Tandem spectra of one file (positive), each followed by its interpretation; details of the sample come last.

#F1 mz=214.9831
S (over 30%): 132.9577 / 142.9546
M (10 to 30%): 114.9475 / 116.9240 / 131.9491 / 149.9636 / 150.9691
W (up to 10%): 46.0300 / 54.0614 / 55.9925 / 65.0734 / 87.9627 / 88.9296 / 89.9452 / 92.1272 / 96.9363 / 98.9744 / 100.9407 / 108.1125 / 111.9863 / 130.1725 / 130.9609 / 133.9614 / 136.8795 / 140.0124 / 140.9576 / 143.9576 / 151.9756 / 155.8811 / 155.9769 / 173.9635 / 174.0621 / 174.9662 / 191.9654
Likely inorganic or metal-containing ion. Estimated probability 0.80. Retention 6 s.

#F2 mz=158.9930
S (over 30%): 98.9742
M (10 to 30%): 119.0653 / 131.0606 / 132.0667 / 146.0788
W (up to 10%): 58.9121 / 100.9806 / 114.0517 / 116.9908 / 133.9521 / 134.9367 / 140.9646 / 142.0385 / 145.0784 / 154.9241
Likely inorganic or metal-containing ion. A better scan would help confirm this. Estimated probability 0.62. Retention 13 s.

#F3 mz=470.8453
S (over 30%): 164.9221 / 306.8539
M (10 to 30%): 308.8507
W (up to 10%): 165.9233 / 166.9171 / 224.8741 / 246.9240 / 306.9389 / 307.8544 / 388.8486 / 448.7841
Likely inorganic or metal-containing ion. Estimated probability 0.80. Retention 15 s.

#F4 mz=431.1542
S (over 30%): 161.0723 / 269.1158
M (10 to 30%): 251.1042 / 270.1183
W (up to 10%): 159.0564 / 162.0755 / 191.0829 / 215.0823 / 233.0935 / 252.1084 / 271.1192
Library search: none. Formula candidates: C20H23N4O7+ (98% of fragment height); C23H24N2NaO5+ (98% of fragment height). Retention 24 s.

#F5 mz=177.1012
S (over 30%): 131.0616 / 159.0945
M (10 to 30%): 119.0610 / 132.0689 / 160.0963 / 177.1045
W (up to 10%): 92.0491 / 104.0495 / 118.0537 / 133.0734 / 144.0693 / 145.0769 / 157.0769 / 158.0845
C10H13N2O+; most likely C10H12N2O as [M+H]+. No structure assigned. Retention 35 s.

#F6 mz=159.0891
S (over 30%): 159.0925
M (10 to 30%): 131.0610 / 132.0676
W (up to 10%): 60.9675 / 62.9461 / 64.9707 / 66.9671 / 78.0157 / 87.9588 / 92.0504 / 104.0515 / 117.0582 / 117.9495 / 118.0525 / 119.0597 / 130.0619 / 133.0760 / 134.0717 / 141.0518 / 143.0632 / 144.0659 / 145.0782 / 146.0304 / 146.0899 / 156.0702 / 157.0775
Tentative composition C10H11N2+. This ion alone may not settle the call. Estimated probability 0.70. Retention 35 s.
Peaks:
159.0925 C10H11N2+ (precursor)
133.0760 C8H9N2+ (C2H2 lost)
119.0597 C7H7N2+ (C3H4 lost)
92.0504 C6H6N+ (C4H5N lost)

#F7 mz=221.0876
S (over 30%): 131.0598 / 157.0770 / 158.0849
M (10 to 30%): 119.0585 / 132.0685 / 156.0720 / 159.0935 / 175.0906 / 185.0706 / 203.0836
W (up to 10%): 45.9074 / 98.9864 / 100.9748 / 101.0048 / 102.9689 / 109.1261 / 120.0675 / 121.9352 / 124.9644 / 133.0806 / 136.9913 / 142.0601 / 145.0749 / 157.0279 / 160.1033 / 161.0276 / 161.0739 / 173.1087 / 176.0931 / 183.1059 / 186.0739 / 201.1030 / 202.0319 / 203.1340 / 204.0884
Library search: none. Formula candidates: C9H12F3N2O+ (54% of fragment height). Retention 43 s.

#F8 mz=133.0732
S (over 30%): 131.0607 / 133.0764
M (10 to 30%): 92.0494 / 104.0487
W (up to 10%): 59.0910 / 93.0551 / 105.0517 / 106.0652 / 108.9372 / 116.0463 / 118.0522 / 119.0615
C8H9N2+; most likely C8H8N2 as [M+H]+. No structure assigned. Retention 46 s.

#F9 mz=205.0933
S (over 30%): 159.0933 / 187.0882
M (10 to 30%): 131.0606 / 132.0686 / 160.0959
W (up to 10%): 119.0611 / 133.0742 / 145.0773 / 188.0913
C11H13N2O2+; most likely C11H12N2O2 as [M+H]+. No structure assigned. Estimated probability 0.80. Retention 56 s.
Peaks:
187.0882 C11H11N2O+ (H2O lost)
159.0933 C10H11N2+ (CH2O2 lost)
Chance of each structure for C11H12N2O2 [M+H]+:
4-(1H-benzimidazol-2-yl)butanoic acid, O=C(O)CCCc1nc2ccccc2[nH]1 (24%)
4-(1H-pyrrolo[3,2-c]pyridin-4-yl)butanoic acid, O=C(O)CCCc1nccc2[nH]ccc12 (4%)
something else (72%)

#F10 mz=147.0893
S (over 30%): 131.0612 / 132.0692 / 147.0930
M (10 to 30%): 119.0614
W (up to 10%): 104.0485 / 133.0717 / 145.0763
[M+H]+ of C9H10N2; best candidate, uncertain: 2-Ethylbenzimidazole, CCc1nc2ccccc2[nH]1. A better scan would help confirm this. Estimated probability 0.55. Retention 58 s.
Peaks:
147.0930 C9H11N2+ (precursor)
119.0614 C7H7N2+ (C2H4 lost)
Chance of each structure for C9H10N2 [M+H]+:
2-Ethylbenzimidazole, CCc1nc2ccccc2[nH]1 (55%)
something else (45%)

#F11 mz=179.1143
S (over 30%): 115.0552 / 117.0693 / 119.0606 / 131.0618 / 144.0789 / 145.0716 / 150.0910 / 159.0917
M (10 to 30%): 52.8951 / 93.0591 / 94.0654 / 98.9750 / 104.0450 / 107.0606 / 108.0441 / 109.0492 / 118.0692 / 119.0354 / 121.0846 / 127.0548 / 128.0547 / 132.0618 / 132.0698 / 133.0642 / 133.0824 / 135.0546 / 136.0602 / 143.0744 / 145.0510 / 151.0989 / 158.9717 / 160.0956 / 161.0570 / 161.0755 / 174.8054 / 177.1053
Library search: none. No confident formula. Losses from the precursor: H2O + NH3 to 144.0789. By mass alone: 121.0846 C5H13O3+. Retention 67 s.

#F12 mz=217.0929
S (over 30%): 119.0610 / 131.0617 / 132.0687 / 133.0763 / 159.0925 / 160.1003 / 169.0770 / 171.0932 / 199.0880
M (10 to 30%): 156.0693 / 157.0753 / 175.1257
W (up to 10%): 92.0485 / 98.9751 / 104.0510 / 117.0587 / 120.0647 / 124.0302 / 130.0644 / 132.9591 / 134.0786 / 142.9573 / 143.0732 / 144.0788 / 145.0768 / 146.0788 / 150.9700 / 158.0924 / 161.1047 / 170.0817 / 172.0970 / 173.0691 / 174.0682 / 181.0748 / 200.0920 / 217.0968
C12H13N2O2+; most likely C12H12N2O2 as [M+H]+. No structure assigned. Estimated probability 0.87. Retention 74 s.
Peaks:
217.0968 C12H13N2O2+ (precursor)
199.0880 C12H11N2O+ (H2O lost)
171.0932 C11H11N2+ (CH2O2 lost)
169.0770 C11H9N2+ (CH4O2 lost)
159.0925 C10H11N2+ (C2H2O2 lost)
133.0763 C8H9N2+ (C4H4O2 lost)
119.0610 C7H7N2+ (C5H6O2 lost)
92.0485 C6H6N+

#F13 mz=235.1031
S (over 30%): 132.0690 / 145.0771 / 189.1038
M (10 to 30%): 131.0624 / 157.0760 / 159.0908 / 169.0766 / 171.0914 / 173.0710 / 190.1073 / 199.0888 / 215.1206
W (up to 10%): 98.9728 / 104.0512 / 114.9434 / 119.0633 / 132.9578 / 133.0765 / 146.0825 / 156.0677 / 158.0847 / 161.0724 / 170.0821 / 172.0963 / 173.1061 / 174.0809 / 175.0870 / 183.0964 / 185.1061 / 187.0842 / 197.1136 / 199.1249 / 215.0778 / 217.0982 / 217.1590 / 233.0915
Reads as calcium adduct ion (CaC12H19O2+). Estimated probability 0.54. Retention 76 s.

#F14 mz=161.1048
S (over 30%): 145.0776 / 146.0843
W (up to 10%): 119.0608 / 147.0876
C10H13N2+; most likely C10H12N2 as [M+H]+. No structure assigned. Estimated probability 0.86. Retention 77 s.
Peaks:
119.0608 C7H7N2+ (C3H6 lost)

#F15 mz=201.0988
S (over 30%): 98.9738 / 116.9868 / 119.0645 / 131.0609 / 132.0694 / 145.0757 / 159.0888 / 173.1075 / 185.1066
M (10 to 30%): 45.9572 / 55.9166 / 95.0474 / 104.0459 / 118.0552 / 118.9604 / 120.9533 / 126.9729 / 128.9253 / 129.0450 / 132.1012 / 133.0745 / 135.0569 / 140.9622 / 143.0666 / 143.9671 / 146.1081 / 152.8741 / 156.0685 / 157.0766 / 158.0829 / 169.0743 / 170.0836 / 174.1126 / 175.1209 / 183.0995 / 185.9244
Tentative composition C12H13N2O+. This ion alone may not settle the call. Retention 96 s.

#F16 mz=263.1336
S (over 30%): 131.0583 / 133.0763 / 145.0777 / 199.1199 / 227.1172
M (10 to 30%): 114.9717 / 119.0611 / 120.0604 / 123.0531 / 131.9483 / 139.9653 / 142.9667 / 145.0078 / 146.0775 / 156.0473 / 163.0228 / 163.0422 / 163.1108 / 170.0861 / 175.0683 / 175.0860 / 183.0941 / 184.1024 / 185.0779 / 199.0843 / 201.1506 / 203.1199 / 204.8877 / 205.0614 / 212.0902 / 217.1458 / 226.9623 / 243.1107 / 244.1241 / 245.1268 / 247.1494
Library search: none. No confident formula. Losses from the precursor: CH2O2 + H2O to 199.1199. Retention 100 s.

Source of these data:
Mass spectrometer: impact
Study design: Marine sea surface water and sea spray aerosol samples were collected over a period of weeks in a mesocosm-type study (CAICE). Surface water was extracted on C18 or carbon (CARB) solid-phase filters and compared with aerosol samples by LC-MS.
This injection: extract: aerosol headspace collection; material: sea spray aerosol; method: injection 5 uL
Data set: CAICE CARB C18 Aerosol Headspace Samples Maxis Impact LCMS Runs
